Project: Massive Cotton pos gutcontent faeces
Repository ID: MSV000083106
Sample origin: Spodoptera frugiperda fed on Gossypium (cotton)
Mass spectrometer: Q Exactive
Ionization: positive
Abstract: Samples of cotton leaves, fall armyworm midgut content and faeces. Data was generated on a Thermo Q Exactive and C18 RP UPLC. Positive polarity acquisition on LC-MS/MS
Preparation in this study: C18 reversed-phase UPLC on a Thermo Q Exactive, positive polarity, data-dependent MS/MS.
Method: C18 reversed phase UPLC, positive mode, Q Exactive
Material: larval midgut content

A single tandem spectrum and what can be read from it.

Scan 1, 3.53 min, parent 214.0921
(57.0342 0.048) = C3H5O+
(69.0342 0.056) = C4H5O+
(70.0658 0.121)
(71.0135 0.044) = C3H3O2+
(72.0815 0.053)
(73.0291 0.162) = C3H5O2+
(85.0291 0.108) = C4H5O2+
(97.0291 0.070) = C5H5O2+
(98.0604 0.045)
(115.0394 0.404) = C5H7O3+ (loss of CH9NO4)
(125.0235 0.102) = C6H5O3+ (loss of H11NO4)
(126.9719 0.059)
(128.9510 0.323)
(130.9667 0.058)
(131.9745 0.113)
(133.0498 1.000) = C5H9O4+ (loss of CH7NO3)
(139.0866 0.239)
(141.0009 0.064)
(146.9615 0.114)
(149.9612 0.107)
(154.9667 0.083)
(158.0270 0.074)
(167.9716 0.045)
(172.9773 0.277)
(173.0009 0.149)
(179.0552 0.485) = C6H11O6+ (loss of H2O + NH3)
(190.9876 0.099)
(191.0113 0.174)
[M+NH4]+ of C6H12O7; a weak lead is Gluconic acid, O=C(O)C(O)C(O)C(O)C(O)CO or something close to it.
Possible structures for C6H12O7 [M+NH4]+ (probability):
- Gluconic acid, O=C(O)C(O)C(O)C(O)C(O)CO, p=0.45
- 2,3,4,4,5-pentahydroxyhexanoic acid, CC(O)C(O)(O)C(O)C(O)C(=O)O, p=0.06
- 2,3,4,4,6-pentahydroxyhexanoic acid, O=C(O)C(O)C(O)C(O)(O)CCO, p=0.04
- [(3S)-1,2,2,4,5-pentahydroxypentan-3-yl] formate, O=COC(C(O)CO)C(O)(O)CO, p=0.04
- none of these, p=0.41
